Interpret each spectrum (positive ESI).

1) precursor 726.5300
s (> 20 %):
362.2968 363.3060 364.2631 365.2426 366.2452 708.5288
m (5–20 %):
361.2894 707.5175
Best ion formula, uncertain: C41H75NO7P+. What was isolated is the M+2 isotope of that ion. Eluted at 20.3 min.

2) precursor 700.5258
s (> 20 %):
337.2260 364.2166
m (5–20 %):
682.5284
Best ion formula, uncertain: C39H75NO7P+. A better scan would help confirm this. Eluted at 20.6 min.
Fragment ions: 337.2260: C19H31NO4+•

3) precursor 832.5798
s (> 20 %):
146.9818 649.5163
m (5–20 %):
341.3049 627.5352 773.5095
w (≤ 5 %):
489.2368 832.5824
A weak lead: PC 38:4, C46H84NO8P, [M+Na]+. Eluted at 20.8 min.
Fragment ions: 146.9818: C2H5NaO4P+; 341.3049: C21H41O3+; 489.2368: C25H39NaO6P+; 627.5352: C41H71O4+; 773.5095: C43H75NaO8P+; 832.5824: C46H84NNaO8P+ (precursor)

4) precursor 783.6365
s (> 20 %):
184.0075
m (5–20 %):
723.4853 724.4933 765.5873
Probably SM 40:3;O2, C45H87N2O6P, as [M+H]+. A better scan would help confirm this. Eluted at 20.8 min.

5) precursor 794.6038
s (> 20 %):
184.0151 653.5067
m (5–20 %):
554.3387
Best ion formula, uncertain: C46H85NO7P+. Much of the strong signal is not assigned to this ion. Eluted at 21.1 min.

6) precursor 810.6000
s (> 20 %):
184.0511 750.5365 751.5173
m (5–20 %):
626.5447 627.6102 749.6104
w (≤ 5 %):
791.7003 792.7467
Best ion formula, uncertain: C46H85NO8P+. A better scan would help confirm this. Eluted at 21.2 min.

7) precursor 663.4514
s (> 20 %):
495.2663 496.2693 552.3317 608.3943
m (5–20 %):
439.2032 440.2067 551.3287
Likely Tris(2,4-di-tert-butylphenyl)phosphate, CC(C)(C)c1ccc(OP(=O)(Oc2ccc(C(C)(C)C)cc2C(C)(C)C)Oc2ccc(C(C)(C)C)cc2C(C)(C)C)c(C(C)(C)C)c1 (C42H63O4P, [M+H]+). Eluted at 21.2 min.

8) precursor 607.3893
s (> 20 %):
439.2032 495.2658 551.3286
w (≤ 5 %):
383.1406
Ion C38H56O4P+, likely [M+H]+ of C38H55O4P; structure open. Likely class: Organic phosphoric acids and derivatives. Eluted at 21.2 min.
Fragment ions: 383.1406: C22H24O4P+; 439.2032: C26H32O4P+; 495.2658: C30H40O4P+; 551.3286: C34H48O4P+
Structure candidates for C38H55O4P [M+H]+, most likely first: CC(C)(C)c1ccc(OP(=O)(Oc2ccc(C(C)(C)C)cc2C(C)(C)C)Oc2ccc(C(C)(C)C)cc2C(C)(C)C)cc1 (in silico): 0.16; (2-tert-butylphenyl) bis(2,4-ditert-butylphenyl) phosphate, CC(C)(C)c1ccc(OP(=O)(Oc2ccccc2C(C)(C)C)Oc2ccc(C(C)(C)C)cc2C(C)(C)C)c(C(C)(C)C)c1: 0.04; none of these: 0.80

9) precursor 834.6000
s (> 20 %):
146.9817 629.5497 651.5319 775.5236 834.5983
Best ion formula, uncertain: C46H86NNaO8P+. Likely class: Glycerophospholipids. Eluted at 21.4 min.
Fragment ions: 146.9817: C2H5NaO4P+; 775.5236: C43H77NaO8P+; 834.5983: C46H86NNaO8P+ (precursor)

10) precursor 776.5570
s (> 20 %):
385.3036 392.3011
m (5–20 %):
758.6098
Best ion formula, uncertain: C45H79NO7P+. A better scan would help confirm this. Eluted at 21.5 min.

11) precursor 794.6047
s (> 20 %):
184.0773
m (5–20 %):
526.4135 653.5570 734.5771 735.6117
Best ion formula, uncertain: C46H85NO7P+. Eluted at 21.7 min.

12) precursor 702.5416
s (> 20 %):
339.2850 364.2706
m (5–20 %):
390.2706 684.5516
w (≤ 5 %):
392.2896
The ion is C39H77NO7P+. A better scan would help confirm this. Eluted at 21.8 min.

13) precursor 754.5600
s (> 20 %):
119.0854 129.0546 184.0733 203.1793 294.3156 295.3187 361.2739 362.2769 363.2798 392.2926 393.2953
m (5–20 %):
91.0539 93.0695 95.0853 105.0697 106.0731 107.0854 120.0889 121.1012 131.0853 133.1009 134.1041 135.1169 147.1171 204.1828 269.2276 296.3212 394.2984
Low-mass fragments fit 147.1171 C11H15+, 135.1169 C10H15+, 133.1009 C10H13+, 131.0853 C10H11+, 129.0546 C6H9O3+, 121.1012 C9H13+, 119.0854 C9H11+, 107.0854 C8H11+, 105.0697 C8H9+, 95.0853 C7H11+, 93.0695 C7H9+, 91.0539 C7H7+. No confident formula. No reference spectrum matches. Eluted at 21.9 min.

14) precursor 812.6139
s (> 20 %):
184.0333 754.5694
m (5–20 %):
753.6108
The ion is C46H87NO8P+. A better scan would help confirm this. Eluted at 21.9 min.

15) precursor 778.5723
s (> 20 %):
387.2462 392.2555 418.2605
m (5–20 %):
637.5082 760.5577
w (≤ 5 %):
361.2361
Best ion formula, uncertain: C45H81NO7P+. Likely class: Glycerophospholipids. A better scan would help confirm this. Eluted at 22.0 min.
Fragment ions: 361.2361: C22H33O4+; 392.2555: C19H39NO5P+

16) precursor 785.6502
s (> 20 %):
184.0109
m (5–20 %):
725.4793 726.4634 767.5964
Best ion formula, uncertain: C45H90N2O6P+. Eluted at 22.0 min.

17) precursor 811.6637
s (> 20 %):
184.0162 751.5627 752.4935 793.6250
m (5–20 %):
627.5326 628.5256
Best ion formula, uncertain: C47H92N2O6P+. A better scan would help confirm this. Much of the strong signal is not assigned to this ion. Eluted at 22.2 min.

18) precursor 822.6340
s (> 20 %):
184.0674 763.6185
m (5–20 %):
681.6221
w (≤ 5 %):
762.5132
Best ion formula, uncertain: C48H89NO7P+. A better scan would help confirm this. Much of the strong signal is not assigned to this ion. Eluted at 22.4 min.

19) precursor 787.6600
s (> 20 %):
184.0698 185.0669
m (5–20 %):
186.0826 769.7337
Best ion formula, uncertain: C45H90N2O6P+. What was isolated is the M+2 isotope of that ion. Eluted at 22.4 min.

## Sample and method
Sample origin: Homo sapiens
Mass spectrometer: LTQ Velos ETD
Run details: method: LC-MS/MS lipidomics positive mode; clinical group: undiagnosed disease network participant (proband or relative); material: blood plasma
Title: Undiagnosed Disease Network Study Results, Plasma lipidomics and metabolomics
